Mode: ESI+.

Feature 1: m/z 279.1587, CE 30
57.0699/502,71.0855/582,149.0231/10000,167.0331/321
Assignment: Tentatively MEHP, CCCCC(CC)COC(=O)c1ccccc1C(=O)O (C16H22O4, [M+H]+). Likely class: Benzene and substituted derivatives. (p = 0.66). Observed at 27.2 min.
Peak formulas, by exact mass: 149.0231: C8H5O3+ | 71.0855: C5H11+ | 57.0699: C4H9+
Candidates for C16H22O4 [M+H]+, with the chance of each: MEHP, CCCCC(CC)COC(=O)c1ccccc1C(=O)O 0.66 | Octyl hydrogen phthalate, CCCCCCCCOC(=O)c1ccccc1C(=O)O 0.04 | not listed 0.30

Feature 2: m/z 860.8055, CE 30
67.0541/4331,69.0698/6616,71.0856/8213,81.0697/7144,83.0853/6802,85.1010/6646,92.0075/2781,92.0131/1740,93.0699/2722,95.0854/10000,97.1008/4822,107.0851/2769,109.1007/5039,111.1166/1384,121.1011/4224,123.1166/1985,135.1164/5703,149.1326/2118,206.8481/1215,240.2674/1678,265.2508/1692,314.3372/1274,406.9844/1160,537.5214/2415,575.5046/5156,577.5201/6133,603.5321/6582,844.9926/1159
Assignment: C55H106NO5+; most likely C55H102O5 as [M+NH4]+. No structure assigned. (p = 0.79). Observed at 27.2 min.
Peak formulas, by exact mass: 603.5321: C39H71O4+ | 537.5214: C35H69O3+ | 240.2674: C16H34N+ | 149.1326: C11H17+ | 135.1164: C10H15+ | 123.1166: C9H15+ | 121.1011: C9H13+ | 111.1166: C8H15+ | 109.1007: C8H13+ | 107.0851: C8H11+ | 97.1008: C7H13+ | 95.0854: C7H11+ | 93.0699: C7H9+ | 85.1010: C6H13+ | 83.0853: C6H11+ | 81.0697: C6H9+ | 71.0856: C5H11+ | 69.0698: C5H9+ | 67.0541: C5H7+

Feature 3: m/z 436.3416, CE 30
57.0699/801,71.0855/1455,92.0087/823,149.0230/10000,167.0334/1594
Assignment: C26H46NO4+; most likely C26H42O4 as [M+NH4]+. No structure assigned. Likely class: Benzene and substituted derivatives. (p = 0.92). Observed at 27.2 min.
Peak formulas, by exact mass: 167.0334: C8H7O4+ | 149.0230: C8H5O3+ | 71.0855: C5H11+ | 57.0699: C4H9+
Candidates for C26H42O4 [M+NH4]+, with the chance of each: Dinonyl phthalate, CCCCCCCCCOC(=O)c1ccccc1C(=O)OCCCCCCCCC 0.11 | Octyl decyl phthalate, CCCCCCCCCCOC(=O)c1ccccc1C(=O)OCCCCCCCC 0.05 | 1-O-heptyl 2-O-undecyl benzene-1,2-dicarboxylate, CCCCCCCCCCCOC(=O)c1ccccc1C(=O)OCCCCCCC 0.04 | bis(2-ethylheptyl) benzene-1,2-dicarboxylate, CCCCCC(CC)COC(=O)c1ccccc1C(=O)OCC(CC)CCCCC 0.03 | not listed 0.77

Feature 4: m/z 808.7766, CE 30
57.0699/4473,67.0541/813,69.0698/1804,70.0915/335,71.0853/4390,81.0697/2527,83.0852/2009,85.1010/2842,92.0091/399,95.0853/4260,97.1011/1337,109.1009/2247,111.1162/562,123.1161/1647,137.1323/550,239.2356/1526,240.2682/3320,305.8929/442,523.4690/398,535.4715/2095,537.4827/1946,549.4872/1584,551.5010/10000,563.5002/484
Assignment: Tentative composition C51H102NO5+. (p = 0.68). Observed at 27.2 min.
Peak formulas, by exact mass: 551.5010: C35H67O4+ | 240.2682: C16H34N+ | 239.2356: C16H31O+ | 137.1323: C10H17+ | 123.1161: C9H15+ | 111.1162: C8H15+ | 109.1009: C8H13+ | 97.1011: C7H13+ | 95.0853: C7H11+ | 85.1010: C6H13+ | 83.0852: C6H11+ | 81.0697: C6H9+ | 71.0853: C5H11+ | 69.0698: C5H9+ | 67.0541: C5H7+ | 57.0699: C4H9+

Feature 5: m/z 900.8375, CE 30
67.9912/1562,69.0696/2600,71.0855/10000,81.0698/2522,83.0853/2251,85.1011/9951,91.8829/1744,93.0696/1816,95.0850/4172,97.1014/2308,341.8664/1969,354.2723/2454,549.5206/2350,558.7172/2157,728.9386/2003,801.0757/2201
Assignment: Tentative composition C58H110NO5+. This ion alone may not settle the call. (p = 0.86). Observed at 27.3 min.
Peak formulas, by exact mass: 97.1014: C7H13+ | 95.0850: C7H11+ | 93.0696: C7H9+ | 85.1011: C6H13+ | 83.0853: C6H11+ | 81.0698: C6H9+ | 71.0855: C5H11+ | 69.0696: C5H9+

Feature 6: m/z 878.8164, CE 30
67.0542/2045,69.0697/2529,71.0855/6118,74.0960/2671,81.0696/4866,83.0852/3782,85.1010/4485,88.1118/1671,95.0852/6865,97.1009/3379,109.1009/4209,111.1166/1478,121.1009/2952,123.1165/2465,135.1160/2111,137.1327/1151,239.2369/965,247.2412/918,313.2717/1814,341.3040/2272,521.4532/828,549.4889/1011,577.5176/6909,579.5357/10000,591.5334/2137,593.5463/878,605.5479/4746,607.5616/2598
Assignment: Composition C55H108NO6+; not identified further. Likely class: Glycerolipids. (p = 1.00). Observed at 27.3 min.
Peak formulas, by exact mass: 605.5479: C39H73O4+ | 591.5334: C38H71O4+ | 577.5176: C37H69O4+ | 341.3040: C21H41O3+ | 247.2412: C18H31+ | 239.2369: C16H31O+ | 137.1327: C10H17+ | 135.1160: C10H15+ | 123.1165: C9H15+ | 121.1009: C9H13+ | 111.1166: C8H15+ | 109.1009: C8H13+ | 97.1009: C7H13+ | 95.0852: C7H11+ | 85.1010: C6H13+ | 83.0852: C6H11+ | 81.0696: C6H9+ | 71.0855: C5H11+ | 69.0697: C5H9+ | 67.0542: C5H7+

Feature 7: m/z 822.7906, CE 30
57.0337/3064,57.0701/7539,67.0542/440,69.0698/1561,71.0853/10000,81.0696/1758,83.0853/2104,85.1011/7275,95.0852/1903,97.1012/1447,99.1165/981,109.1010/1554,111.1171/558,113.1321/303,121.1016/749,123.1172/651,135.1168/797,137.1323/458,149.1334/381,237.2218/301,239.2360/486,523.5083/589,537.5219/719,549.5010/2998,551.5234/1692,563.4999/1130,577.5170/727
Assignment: Tentative composition C52H104NO5+. (p = 0.52). Observed at 27.3 min.
Peak formulas, by exact mass: 537.5219: C35H69O3+ | 523.5083: C34H67O3+ | 239.2360: C16H31O+ | 137.1323: C10H17+ | 135.1168: C10H15+ | 123.1172: C9H15+ | 121.1016: C9H13+ | 111.1171: C8H15+ | 109.1010: C8H13+ | 99.1165: C7H15+ | 97.1012: C7H13+ | 95.0852: C7H11+ | 85.1011: C6H13+ | 83.0853: C6H11+ | 81.0696: C6H9+ | 71.0853: C5H11+ | 69.0698: C5H9+ | 67.0542: C5H7+ | 57.0701: C4H9+ | 57.0337: C3H5O+

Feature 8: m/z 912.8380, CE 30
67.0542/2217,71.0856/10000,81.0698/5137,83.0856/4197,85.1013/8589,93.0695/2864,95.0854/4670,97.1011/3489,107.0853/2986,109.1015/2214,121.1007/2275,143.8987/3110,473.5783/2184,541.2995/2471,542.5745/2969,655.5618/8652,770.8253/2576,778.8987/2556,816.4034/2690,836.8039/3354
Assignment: Tentative composition C59H110NO5+. (p = 0.51). Observed at 27.3 min.
Peak formulas, by exact mass: 836.8039: C53H106NO5+ loss of C6H4 | 121.1007: C9H13+ | 109.1015: C8H13+ | 107.0853: C8H11+ | 97.1011: C7H13+ | 95.0854: C7H11+ | 93.0695: C7H9+ | 85.1013: C6H13+ | 83.0856: C6H11+ | 81.0698: C6H9+ | 71.0856: C5H11+ | 67.0542: C5H7+

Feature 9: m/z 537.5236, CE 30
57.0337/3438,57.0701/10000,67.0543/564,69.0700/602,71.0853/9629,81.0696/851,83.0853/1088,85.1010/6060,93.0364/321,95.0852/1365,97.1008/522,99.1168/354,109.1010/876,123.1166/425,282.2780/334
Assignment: Tentative composition C35H69O3+. (p = 0.60). Observed at 27.3 min.
Peak formulas, by exact mass: 123.1166: C9H15+ | 109.1010: C8H13+ | 97.1008: C7H13+ | 95.0852: C7H11+ | 85.1010: C6H13+ | 83.0853: C6H11+ | 81.0696: C6H9+ | 71.0853: C5H11+ | 69.0700: C5H9+ | 67.0543: C5H7+ | 57.0701: C4H9+ | 57.0337: C3H5O+

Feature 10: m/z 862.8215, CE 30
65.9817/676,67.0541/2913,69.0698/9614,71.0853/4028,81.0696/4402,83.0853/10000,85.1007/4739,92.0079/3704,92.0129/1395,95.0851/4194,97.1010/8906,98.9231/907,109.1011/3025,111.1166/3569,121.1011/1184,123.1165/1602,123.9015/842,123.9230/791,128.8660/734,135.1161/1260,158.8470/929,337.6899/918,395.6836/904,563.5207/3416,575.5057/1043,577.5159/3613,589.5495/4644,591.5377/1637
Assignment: Tentative composition C55H108NO5+. (p = 0.67). Observed at 27.3 min.
Peak formulas, by exact mass: 577.5159: C37H69O4+ | 135.1161: C10H15+ | 123.1165: C9H15+ | 121.1011: C9H13+ | 111.1166: C8H15+ | 109.1011: C8H13+ | 97.1010: C7H13+ | 95.0851: C7H11+ | 85.1007: C6H13+ | 83.0853: C6H11+ | 81.0696: C6H9+ | 71.0853: C5H11+ | 69.0698: C5H9+ | 67.0541: C5H7+

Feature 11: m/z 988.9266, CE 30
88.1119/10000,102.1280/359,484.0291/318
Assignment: Tentative composition C63H122NO6+. Likely class: Glycerolipids. (p = 0.82). Observed at 27.3 min.

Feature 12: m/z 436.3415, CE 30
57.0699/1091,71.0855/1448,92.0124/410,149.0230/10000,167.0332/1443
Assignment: C26H46NO4+; most likely C26H42O4 as [M+NH4]+. No structure assigned. Likely class: Benzene and substituted derivatives. (p = 0.93). Observed at 27.3 min.
Peak formulas, by exact mass: 167.0332: C8H7O4+ | 149.0230: C8H5O3+ | 71.0855: C5H11+ | 57.0699: C4H9+
Candidates for C26H42O4 [M+NH4]+, with the chance of each: Dinonyl phthalate, CCCCCCCCCOC(=O)c1ccccc1C(=O)OCCCCCCCCC 0.11 | Octyl decyl phthalate, CCCCCCCCCCOC(=O)c1ccccc1C(=O)OCCCCCCCC 0.05 | 1-O-heptyl 2-O-undecyl benzene-1,2-dicarboxylate, CCCCCCCCCCCOC(=O)c1ccccc1C(=O)OCCCCCCC 0.04 | bis(2-ethylheptyl) benzene-1,2-dicarboxylate, CCCCCC(CC)COC(=O)c1ccccc1C(=O)OCC(CC)CCCCC 0.03 | not listed 0.77

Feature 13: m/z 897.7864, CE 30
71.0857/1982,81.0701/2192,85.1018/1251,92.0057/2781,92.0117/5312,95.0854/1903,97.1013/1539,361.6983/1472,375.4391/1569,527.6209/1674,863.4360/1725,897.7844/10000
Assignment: Composition C56H106NaO6+; not identified further. This ion alone may not settle the call. Observed at 27.3 min.

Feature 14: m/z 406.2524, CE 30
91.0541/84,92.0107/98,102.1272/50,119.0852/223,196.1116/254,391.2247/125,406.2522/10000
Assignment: Tentatively diAMS, CC(C)(c1ccccc1)c1ccc(Nc2ccc(C(C)(C)c3ccccc3)cc2)cc1 (C30H31N, [M+H]+). Likely class: Benzene and substituted derivatives. (p = 0.68). Observed at 27.4 min.
Peak formulas, by exact mass: 406.2522: C30H32N+ (precursor) | 196.1116: C14H14N+ | 119.0852: C9H11+ | 102.1272: C6H16N+ | 91.0541: C7H7+
Candidates for C30H31N [M+H]+, with the chance of each: diAMS, CC(C)(c1ccccc1)c1ccc(Nc2ccc(C(C)(C)c3ccccc3)cc2)cc1 0.68 | not listed 0.32

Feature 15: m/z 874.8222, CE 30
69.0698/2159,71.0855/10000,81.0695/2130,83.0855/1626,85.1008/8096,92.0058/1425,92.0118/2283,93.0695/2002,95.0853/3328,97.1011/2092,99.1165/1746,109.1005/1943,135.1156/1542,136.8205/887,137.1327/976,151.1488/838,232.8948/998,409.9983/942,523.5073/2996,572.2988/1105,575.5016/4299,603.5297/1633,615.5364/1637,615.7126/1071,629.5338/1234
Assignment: Tentative composition C56H108NO5+. Observed at 27.4 min.
Peak formulas, by exact mass: 575.5016: C37H67O4+ | 523.5073: C34H67O3+ | 137.1327: C10H17+ | 135.1156: C10H15+ | 109.1005: C8H13+ | 99.1165: C7H15+ | 97.1011: C7H13+ | 95.0853: C7H11+ | 93.0695: C7H9+ | 85.1008: C6H13+ | 83.0855: C6H11+ | 81.0695: C6H9+ | 71.0855: C5H11+ | 69.0698: C5H9+

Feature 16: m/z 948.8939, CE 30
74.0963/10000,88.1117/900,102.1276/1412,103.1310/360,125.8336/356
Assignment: Tentative composition C60H118NO6+. A better scan would help confirm this. (p = 0.83). Observed at 27.4 min.

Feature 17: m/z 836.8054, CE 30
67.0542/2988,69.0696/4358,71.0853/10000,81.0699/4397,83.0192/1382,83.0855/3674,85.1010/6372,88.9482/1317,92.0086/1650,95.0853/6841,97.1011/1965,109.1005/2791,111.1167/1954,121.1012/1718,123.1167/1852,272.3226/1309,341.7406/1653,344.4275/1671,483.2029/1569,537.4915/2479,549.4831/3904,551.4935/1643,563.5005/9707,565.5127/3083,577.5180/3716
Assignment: C53H106NO5+; most likely C53H102O5 as [M+NH4]+. No structure assigned. (p = 0.83). Observed at 27.4 min.
Peak formulas, by exact mass: 123.1167: C9H15+ | 121.1012: C9H13+ | 111.1167: C8H15+ | 109.1005: C8H13+ | 97.1011: C7H13+ | 95.0853: C7H11+ | 85.1010: C6H13+ | 83.0855: C6H11+ | 81.0699: C6H9+ | 71.0853: C5H11+ | 69.0696: C5H9+ | 67.0542: C5H7+

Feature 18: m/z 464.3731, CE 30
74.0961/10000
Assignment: Tentative composition C28H50NO4+. (p = 0.78). Observed at 27.4 min.
Peak formulas, by exact mass: 74.0961: C4H12N+

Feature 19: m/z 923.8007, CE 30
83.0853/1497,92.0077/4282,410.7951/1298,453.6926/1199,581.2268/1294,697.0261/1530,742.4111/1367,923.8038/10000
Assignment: Tentative composition C58H108NaO6+. This ion alone may not settle the call. Observed at 27.4 min.

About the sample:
Source: Mus musculus
Mass spectrometer: Thermo Q Exactive Orbitrap
Preparation in this study: Modified Folch extraction (methanol/chloroform/water 5:5:2) with internal standards; UHPLC on Accucore C30 column, Q Exactive Orbitrap, positive mode, full MS 200-2000 m/z with data-dependent MS2.
Sample metadata: time: 96 h; treatment: odd-chain fatty acid mix (FA 15:0, FA 17:0); genotype: wild type; dose: 100 uM; material: differentiated adipocytes (cultured cells); strain: 3T3-L1
Dataset: Quantifying acyl-chain diversity in isobaric compound lipids containing monomethyl branched-chain fatty acids
